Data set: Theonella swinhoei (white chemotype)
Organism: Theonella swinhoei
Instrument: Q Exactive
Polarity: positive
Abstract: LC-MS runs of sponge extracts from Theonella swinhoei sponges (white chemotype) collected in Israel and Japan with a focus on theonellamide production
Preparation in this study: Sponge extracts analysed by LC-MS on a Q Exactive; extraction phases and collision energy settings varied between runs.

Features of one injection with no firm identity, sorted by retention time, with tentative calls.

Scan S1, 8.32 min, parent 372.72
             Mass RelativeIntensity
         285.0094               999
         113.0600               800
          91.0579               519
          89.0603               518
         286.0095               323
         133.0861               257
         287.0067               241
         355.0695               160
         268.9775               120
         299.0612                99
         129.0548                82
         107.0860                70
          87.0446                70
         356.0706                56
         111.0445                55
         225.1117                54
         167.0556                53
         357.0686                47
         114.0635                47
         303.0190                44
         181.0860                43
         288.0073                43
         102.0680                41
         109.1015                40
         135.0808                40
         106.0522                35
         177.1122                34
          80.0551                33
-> By mass alone: 113.0600 C6H9O2+, 111.0445 C6H7O2+, 107.0860 C8H11+, 89.0603 C4H9O2+, 87.0446 C4H7O2+.

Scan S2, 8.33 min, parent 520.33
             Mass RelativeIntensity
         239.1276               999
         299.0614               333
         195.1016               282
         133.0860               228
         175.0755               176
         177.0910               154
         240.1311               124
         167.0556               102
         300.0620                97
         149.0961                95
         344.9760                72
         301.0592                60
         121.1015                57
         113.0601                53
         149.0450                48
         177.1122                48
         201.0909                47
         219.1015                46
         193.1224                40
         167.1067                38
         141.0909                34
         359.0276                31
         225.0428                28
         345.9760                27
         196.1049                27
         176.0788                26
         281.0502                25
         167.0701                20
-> Likely siloxane background ion. A better scan would help confirm this. (p = 0.93)

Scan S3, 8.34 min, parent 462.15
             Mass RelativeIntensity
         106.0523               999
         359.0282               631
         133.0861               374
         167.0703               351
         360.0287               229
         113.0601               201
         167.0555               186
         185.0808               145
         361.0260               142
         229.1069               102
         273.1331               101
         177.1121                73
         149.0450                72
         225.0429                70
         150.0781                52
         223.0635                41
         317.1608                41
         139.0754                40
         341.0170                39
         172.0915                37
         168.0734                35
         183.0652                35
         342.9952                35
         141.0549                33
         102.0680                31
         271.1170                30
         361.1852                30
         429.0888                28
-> Likely siloxane background ion. (p = 0.95)

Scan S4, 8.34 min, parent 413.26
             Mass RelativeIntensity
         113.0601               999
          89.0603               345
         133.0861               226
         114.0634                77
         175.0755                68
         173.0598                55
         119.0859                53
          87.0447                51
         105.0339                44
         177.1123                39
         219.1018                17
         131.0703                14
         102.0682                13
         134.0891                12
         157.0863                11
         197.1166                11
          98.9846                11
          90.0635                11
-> By mass alone: 119.0859 C9H11+, 113.0601 C6H9O2+, 89.0603 C4H9O2+, 87.0447 C4H7O2+.

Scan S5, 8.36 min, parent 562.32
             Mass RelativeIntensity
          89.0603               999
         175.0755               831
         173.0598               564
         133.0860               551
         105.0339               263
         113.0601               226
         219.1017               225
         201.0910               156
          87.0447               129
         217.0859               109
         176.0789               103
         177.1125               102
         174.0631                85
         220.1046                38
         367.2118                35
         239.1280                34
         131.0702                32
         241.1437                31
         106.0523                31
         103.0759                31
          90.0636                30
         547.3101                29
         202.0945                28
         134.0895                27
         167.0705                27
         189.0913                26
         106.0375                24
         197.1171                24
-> By mass alone: 113.0601 C6H9O2+, 89.0603 C4H9O2+, 87.0447 C4H7O2+.

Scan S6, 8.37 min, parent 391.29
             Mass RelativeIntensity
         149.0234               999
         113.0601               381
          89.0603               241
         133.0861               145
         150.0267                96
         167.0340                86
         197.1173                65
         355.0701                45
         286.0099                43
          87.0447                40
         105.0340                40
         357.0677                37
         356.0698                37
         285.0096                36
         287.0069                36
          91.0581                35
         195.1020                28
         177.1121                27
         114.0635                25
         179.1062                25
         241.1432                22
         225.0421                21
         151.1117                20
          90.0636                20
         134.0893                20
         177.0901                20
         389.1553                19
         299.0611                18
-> By mass alone: 113.0601 C6H9O2+, 89.0603 C4H9O2+.

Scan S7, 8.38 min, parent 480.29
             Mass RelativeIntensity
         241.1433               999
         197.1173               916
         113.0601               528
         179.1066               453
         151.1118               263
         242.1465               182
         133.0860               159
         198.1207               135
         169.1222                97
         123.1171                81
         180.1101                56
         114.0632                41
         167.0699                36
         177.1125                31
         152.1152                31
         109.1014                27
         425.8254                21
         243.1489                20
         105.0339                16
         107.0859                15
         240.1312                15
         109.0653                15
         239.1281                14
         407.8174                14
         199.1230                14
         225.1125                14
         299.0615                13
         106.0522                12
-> By mass alone: 123.1171 C9H15+, 113.0601 C6H9O2+.

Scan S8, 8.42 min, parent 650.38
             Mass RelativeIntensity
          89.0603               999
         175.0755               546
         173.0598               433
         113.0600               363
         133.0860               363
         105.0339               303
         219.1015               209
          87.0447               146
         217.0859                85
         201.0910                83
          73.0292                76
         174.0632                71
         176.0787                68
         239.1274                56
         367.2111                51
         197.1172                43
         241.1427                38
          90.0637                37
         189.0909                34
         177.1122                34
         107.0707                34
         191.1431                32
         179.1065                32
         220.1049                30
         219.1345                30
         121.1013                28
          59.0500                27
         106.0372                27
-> By mass alone: 113.0600 C6H9O2+, 89.0603 C4H9O2+, 87.0447 C4H7O2+, 73.0292 C3H5O2+.

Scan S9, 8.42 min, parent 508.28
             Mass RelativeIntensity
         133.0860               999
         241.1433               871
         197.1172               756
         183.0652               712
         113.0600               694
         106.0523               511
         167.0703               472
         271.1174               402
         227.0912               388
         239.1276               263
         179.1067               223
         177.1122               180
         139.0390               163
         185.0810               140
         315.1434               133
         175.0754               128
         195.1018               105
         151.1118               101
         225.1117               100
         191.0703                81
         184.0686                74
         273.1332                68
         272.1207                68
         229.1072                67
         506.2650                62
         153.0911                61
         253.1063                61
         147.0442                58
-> By mass alone: 113.0600 C6H9O2+.

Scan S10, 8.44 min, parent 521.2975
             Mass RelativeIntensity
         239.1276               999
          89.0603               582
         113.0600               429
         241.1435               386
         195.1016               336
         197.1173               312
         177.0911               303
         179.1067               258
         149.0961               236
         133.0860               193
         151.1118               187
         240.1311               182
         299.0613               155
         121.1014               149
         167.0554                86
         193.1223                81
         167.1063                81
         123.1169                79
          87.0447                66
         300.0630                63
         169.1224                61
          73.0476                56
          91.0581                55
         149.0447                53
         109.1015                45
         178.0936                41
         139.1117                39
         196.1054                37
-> By mass alone: 123.1169 C9H15+, 121.1014 C9H13+, 113.0600 C6H9O2+, 89.0603 C4H9O2+, 87.0447 C4H7O2+.

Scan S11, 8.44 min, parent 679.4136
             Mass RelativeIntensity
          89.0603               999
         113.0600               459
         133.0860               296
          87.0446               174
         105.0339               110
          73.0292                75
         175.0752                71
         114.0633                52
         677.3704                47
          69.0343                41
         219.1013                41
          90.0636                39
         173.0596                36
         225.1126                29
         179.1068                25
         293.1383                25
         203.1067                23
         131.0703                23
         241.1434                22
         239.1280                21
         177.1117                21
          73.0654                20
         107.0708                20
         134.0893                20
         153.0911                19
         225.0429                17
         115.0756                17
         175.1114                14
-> By mass alone: 113.0600 C6H9O2+, 89.0603 C4H9O2+, 87.0446 C4H7O2+, 73.0292 C3H5O2+.

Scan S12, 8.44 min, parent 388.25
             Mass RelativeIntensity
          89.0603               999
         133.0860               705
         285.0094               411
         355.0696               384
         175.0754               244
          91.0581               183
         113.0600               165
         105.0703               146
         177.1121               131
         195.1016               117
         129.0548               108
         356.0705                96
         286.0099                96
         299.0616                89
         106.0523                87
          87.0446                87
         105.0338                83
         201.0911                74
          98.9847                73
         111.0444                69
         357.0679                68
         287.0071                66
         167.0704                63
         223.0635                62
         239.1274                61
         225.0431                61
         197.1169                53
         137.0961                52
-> Reads as magnesium adduct ion (MgC14H37N4O5Na+). (p = 0.85)

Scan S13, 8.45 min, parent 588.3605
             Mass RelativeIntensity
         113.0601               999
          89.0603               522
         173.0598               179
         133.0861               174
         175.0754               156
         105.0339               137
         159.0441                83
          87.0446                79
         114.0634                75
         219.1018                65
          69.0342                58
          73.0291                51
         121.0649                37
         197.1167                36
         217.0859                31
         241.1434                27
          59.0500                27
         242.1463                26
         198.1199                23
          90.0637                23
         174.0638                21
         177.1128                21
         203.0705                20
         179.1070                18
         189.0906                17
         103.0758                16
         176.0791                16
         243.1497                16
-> By mass alone: 113.0601 C6H9O2+, 89.0603 C4H9O2+, 87.0446 C4H7O2+, 73.0291 C3H5O2+, 69.0342 C4H5O+.

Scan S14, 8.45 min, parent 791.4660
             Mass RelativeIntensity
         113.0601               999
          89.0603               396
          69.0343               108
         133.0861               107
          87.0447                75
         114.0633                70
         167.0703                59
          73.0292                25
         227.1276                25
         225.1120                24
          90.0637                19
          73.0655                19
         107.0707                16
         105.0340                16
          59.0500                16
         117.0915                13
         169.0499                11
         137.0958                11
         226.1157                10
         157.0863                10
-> By mass alone: 113.0601 C6H9O2+, 89.0603 C4H9O2+, 87.0447 C4H7O2+, 69.0343 C4H5O+.

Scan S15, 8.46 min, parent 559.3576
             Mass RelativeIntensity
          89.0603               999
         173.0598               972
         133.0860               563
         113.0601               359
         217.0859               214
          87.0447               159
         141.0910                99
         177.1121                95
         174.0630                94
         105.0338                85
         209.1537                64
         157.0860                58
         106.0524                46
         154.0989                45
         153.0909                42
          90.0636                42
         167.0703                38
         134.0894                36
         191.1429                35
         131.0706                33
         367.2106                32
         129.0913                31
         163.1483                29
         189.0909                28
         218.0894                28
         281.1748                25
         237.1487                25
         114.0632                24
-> By mass alone: 113.0601 C6H9O2+, 89.0603 C4H9O2+, 87.0447 C4H7O2+.

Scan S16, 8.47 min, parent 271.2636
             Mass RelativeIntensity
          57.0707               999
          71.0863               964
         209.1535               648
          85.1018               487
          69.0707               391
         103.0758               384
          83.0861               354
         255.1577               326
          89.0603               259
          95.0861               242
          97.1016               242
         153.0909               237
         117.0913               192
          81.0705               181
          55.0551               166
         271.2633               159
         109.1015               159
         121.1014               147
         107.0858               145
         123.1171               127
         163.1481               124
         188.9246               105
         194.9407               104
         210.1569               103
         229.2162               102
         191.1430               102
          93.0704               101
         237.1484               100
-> By mass alone: 117.0913 C6H13O2+, 103.0758 C5H11O2+, 97.1016 C7H13+, 89.0603 C4H9O2+, 85.1018 C6H13+, 83.0861 C6H11+, 71.0863 C5H11+, 69.0707 C5H9+, 57.0707 C4H9+, 55.0551 C4H7+.

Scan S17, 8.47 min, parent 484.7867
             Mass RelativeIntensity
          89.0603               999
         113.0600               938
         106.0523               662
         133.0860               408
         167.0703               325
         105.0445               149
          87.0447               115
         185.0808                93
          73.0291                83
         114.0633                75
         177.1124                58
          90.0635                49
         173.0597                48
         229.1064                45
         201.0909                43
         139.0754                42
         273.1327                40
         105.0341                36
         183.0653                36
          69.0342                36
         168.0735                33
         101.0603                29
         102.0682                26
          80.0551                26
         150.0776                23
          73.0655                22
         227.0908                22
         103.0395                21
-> By mass alone: 113.0600 C6H9O2+, 89.0603 C4H9O2+, 87.0447 C4H7O2+, 73.0291 C3H5O2+.

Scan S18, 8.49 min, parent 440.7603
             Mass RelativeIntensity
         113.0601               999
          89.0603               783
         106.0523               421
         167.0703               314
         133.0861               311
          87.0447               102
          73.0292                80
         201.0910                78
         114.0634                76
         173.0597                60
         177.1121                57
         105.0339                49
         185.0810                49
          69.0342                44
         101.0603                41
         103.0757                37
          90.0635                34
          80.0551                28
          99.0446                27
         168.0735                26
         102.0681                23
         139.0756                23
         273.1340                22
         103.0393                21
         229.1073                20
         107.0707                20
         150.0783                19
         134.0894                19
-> By mass alone: 113.0601 C6H9O2+, 89.0603 C4H9O2+, 87.0447 C4H7O2+, 73.0292 C3H5O2+.

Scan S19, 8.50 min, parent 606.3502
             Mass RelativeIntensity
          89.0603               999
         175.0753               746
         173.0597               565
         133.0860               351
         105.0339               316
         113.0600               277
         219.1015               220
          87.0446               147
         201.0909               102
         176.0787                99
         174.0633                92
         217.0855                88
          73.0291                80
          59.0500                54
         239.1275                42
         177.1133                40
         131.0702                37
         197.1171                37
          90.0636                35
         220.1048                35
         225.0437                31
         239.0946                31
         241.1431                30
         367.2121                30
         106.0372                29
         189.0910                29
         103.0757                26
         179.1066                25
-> By mass alone: 113.0600 C6H9O2+, 89.0603 C4H9O2+, 87.0446 C4H7O2+, 73.0291 C3H5O2+, 59.0500 C3H7O+.
